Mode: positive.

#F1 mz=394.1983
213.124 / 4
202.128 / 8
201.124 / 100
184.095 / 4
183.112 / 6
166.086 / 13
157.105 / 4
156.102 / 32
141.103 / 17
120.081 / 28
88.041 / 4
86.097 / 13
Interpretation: Tentatively Asp-Leu-Phe, CC(C)CC(NC(=O)C(N)CC(=O)O)C(=O)NC(Cc1ccccc1)C(=O)O or a related isomer (C19H27N3O6, [M+H]+). (p = 0.52). RT = 227 s.
Possible structures for C19H27N3O6 [M+H]+ (probability): Asp-Leu-Phe, CC(C)CC(NC(=O)C(N)CC(=O)O)C(=O)NC(Cc1ccccc1)C(=O)O: 0.24; Asp-Ile-Phe, CCC(C)C(NC(=O)C(N)CC(=O)O)C(=O)NC(Cc1ccccc1)C(=O)O: 0.09; none of these: 0.67
Annotated peaks: 213.124 = C10H17N2O3+; 201.124 = C9H17N2O3+; 184.095 = C9H14NO3+; 183.112 = C9H15N2O2+; 166.086 = C9H12NO2+; 156.102 = C8H14NO2+; 141.103 = C7H13N2O+; 120.081 = C8H10N+; 86.097 = C5H12N+

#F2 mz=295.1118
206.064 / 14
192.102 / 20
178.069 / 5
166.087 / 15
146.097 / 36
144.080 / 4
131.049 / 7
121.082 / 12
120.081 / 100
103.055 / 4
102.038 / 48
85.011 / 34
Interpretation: Ion C14H19N2O3S+, likely [M+H]+ of C14H18N2O3S; structure open. Class: Carboxylic acids and derivatives. (p = 0.89). RT = 227 s.
Possible structures for C14H18N2O3S [M+H]+ (probability): CC1NC(C(=O)NC(Cc2ccccc2)C(=O)O)CS1: 0.20; none of these: 0.80
Annotated peaks: 206.064 = C11H12NOS+ loss of C3H7NO2; 192.102 = C11H14NO2+; 178.069 = C10H12NS+; 166.087 = C9H12NO2+; 146.097 = C10H12N+; 144.080 = C10H10N+; 131.049 = C9H7O+; 120.081 = C8H10N+; 103.055 = C8H7+; 102.038 = C4H8NS+; 85.011 = C4H5S+

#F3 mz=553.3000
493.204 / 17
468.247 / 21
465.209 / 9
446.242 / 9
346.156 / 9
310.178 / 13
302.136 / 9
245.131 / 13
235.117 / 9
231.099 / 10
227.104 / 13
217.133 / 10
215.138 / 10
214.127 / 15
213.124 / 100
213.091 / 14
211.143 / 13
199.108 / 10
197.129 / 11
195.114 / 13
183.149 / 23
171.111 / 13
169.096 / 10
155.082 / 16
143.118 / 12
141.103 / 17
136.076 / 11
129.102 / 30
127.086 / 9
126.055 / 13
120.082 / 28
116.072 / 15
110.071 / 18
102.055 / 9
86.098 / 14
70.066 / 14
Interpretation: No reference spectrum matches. Formula: undetermined. Small ions: 116.072 C5H10NO2+, 102.055 C4H8NO2+, 86.098 C5H12N+, 70.066 C4H8N+. RT = 228 s

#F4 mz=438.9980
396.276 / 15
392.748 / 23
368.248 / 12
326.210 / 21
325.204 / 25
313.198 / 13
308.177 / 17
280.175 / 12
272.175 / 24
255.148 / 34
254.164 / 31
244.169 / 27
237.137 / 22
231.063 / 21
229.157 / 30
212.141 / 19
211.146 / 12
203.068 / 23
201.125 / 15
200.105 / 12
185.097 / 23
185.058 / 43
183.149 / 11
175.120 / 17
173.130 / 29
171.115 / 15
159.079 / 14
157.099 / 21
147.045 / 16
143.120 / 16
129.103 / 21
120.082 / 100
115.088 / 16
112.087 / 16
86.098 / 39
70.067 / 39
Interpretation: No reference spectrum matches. Formula: undetermined. Small ions: 129.103 C6H13N2O+, 115.088 C5H11N2O+, 86.098 C5H12N+. Often a marker: 86.098 (leucine or isoleucine immonium); isomers are possible. RT = 229 s

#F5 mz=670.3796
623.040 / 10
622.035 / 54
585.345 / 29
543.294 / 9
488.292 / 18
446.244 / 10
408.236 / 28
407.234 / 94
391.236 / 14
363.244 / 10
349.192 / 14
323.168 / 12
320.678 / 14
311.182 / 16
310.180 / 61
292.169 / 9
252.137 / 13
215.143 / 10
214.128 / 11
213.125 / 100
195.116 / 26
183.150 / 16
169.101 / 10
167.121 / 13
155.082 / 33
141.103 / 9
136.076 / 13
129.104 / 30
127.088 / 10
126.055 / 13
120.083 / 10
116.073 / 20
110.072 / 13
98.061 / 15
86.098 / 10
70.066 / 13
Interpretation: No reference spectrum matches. Formula: undetermined. Small ions: 141.103 C7H13N2O+, 129.104 C6H13N2O+, 127.088 C6H11N2O+, 70.066 C4H8N+. RT = 229 s

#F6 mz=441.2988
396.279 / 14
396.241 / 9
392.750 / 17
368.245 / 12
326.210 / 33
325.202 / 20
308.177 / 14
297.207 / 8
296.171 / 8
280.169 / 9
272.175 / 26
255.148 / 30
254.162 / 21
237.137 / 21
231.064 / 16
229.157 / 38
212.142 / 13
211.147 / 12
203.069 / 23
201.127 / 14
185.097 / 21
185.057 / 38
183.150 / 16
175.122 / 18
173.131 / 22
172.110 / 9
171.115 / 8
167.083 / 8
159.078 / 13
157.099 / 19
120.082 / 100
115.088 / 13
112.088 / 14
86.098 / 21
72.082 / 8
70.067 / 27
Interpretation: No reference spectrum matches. Formula: undetermined. Mass differences fit CH3NO to 396.279. Small ions: 115.088 C5H11N2O+, 72.082 C4H10N+. RT = 230 s

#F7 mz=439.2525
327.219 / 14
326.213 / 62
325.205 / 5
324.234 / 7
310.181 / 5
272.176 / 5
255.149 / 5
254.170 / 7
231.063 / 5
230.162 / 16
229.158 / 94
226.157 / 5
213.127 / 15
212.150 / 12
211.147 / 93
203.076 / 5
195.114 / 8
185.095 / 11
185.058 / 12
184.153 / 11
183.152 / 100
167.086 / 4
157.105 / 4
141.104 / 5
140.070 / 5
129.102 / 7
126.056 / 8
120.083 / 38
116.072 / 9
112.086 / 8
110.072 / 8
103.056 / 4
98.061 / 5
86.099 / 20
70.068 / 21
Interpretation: Ion formula probably C21H35N4O6+. This ion alone may not settle the call. (p = 0.51). RT = 231 s.
Annotated peaks: 310.181 = C20H24NO2+; 272.176 = C16H22N3O+; 254.170 = C9H24N3O5+; 229.158 = C16H21O+; 213.127 = C15H17O+; 211.147 = C16H19+; 203.076 = C6H11N4O4+; 195.114 = C10H15N2O2+; 185.095 = C13H13O+; 167.086 = C13H11+; 140.070 = C7H10NO2+; 129.102 = C6H13N2O+; 126.056 = C6H8NO2+; 112.086 = C5H10N3+; 98.061 = C5H8NO+

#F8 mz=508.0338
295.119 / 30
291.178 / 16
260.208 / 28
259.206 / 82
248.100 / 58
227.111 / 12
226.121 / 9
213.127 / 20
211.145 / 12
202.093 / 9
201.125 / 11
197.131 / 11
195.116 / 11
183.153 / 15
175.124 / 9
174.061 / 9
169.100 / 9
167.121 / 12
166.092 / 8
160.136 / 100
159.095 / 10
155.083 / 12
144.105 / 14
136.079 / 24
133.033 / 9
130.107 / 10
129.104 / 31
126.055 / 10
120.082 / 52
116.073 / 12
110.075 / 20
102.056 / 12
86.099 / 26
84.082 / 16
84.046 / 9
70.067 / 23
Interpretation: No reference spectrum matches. Formula: undetermined. Small ions: 102.056 C4H8NO2+. RT = 238 s

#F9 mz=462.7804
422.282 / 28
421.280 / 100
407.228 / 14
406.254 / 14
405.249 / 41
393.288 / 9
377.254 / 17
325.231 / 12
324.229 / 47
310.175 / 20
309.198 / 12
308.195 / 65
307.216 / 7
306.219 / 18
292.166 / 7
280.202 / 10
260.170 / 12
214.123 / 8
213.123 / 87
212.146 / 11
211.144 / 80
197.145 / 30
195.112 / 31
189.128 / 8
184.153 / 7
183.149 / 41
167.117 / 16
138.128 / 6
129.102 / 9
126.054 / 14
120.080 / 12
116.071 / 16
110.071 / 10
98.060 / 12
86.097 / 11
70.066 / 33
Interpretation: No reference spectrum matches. Formula: undetermined. Small ions: 138.128 C9H16N+, 116.071 C5H10NO2+, 86.097 C5H12N+, 70.066 C4H8N+. Often a marker: 70.066 (proline immonium); isomers are possible. RT = 240 s

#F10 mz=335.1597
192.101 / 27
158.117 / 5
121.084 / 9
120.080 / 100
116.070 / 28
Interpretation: Ion C17H23N2O5+, likely [M+H]+ of C17H22N2O5; structure open. Class: Carboxylic acids and derivatives. (p = 0.77). RT = 240 s.
Possible structures for C17H22N2O5 [M+H]+ (probability): CC(O)C(=O)NC(Cc1ccccc1)C(=O)N1CCCC1C(=O)O (in silico): 0.11; none of these: 0.89
Annotated peaks: 192.101 = C11H14NO2+; 158.117 = C8H16NO2+; 120.080 = C8H10N+; 116.070 = C5H10NO2+

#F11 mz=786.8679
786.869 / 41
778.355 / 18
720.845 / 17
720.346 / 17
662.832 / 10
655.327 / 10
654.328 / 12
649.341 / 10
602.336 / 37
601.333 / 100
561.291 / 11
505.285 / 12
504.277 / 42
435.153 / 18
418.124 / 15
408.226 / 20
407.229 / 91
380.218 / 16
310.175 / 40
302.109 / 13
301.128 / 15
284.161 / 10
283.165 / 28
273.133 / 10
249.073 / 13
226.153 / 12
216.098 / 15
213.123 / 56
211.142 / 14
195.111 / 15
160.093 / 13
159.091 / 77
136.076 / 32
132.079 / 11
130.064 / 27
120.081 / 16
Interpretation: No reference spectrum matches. Formula: undetermined. Small ions: 120.081 C8H10N+. Often a marker: 120.081 (phenylalanine immonium); isomers are possible. RT = 241 s

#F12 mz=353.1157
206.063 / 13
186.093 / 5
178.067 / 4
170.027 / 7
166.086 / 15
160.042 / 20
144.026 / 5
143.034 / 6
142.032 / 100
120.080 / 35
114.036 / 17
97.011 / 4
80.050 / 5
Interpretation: Ion C16H21N2O5S+, likely [M+H]+ of C16H20N2O5S; structure open. Class: Carboxylic acids and derivatives. (p = 0.88). RT = 242 s.
Annotated peaks: 206.063 = C11H12NOS+; 186.093 = C9H16NOS+; 178.067 = C10H12NS+; 170.027 = C7H8NO2S+; 166.086 = C9H12NO2+; 160.042 = C6H10NO2S+; 142.032 = C6H8NOS+; 120.080 = C8H10N+; 114.036 = C5H8NS+; 97.011 = C5H5S+; 80.050 = C5H6N+

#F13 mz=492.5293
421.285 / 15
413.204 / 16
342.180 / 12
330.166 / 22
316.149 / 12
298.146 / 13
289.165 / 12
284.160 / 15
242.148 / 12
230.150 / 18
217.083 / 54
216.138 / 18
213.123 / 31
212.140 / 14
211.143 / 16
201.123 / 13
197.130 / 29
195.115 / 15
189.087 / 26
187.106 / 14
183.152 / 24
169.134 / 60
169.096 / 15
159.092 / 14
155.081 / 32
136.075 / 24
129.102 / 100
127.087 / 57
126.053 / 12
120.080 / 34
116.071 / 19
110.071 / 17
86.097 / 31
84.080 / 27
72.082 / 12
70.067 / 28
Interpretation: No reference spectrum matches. Formula: undetermined. Small ions: 116.071 C5H10NO2+, 86.097 C5H12N+, 84.080 C5H10N+, 72.082 C4H10N+. Often a marker: 86.097 (leucine or isoleucine immonium), 84.080 (lysine or pipecolate immonium); isomers are possible. RT = 243 s

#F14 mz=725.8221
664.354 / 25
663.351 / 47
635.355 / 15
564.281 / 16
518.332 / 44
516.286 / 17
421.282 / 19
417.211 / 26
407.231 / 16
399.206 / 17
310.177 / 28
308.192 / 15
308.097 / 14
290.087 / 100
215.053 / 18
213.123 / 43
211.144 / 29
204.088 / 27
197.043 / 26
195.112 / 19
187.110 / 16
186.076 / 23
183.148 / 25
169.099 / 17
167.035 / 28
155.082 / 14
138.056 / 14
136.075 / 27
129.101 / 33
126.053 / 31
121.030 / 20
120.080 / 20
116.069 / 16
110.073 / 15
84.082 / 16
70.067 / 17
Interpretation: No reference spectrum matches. Formula: undetermined. Small ions: 116.069 C5H10NO2+, 84.082 C5H10N+. Often a marker: 84.082 (lysine or pipecolate immonium); isomers are possible. RT = 244 s

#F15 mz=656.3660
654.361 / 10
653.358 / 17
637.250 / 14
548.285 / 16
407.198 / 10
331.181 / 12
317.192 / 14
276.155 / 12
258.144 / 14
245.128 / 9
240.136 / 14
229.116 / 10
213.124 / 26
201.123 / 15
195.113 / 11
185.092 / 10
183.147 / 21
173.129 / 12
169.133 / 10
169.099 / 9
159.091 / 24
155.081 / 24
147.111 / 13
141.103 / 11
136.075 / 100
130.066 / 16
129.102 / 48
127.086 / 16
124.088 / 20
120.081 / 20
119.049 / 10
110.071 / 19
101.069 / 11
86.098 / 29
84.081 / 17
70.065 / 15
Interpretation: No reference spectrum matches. Formula: undetermined. Small ions: 141.103 C7H13N2O+, 130.066 C9H8N+, 120.081 C8H10N+, 101.069 C4H9N2O+, 86.098 C5H12N+, 84.081 C5H10N+, 70.065 C4H8N+. Often a marker: 130.066 (indole methylene), 120.081 (phenylalanine immonium), 86.098 (leucine or isoleucine immonium); isomers are possible. RT = 244 s

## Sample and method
Source given for the study: food metagenome
Instrument: maXis
Setting: solid material, frozen
Material: Spleen_beef
Method: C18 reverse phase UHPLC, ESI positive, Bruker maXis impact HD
Extract: ethanol-water (19:1)
Data set: GFOP - Food - Beverage - Data set 1
Repository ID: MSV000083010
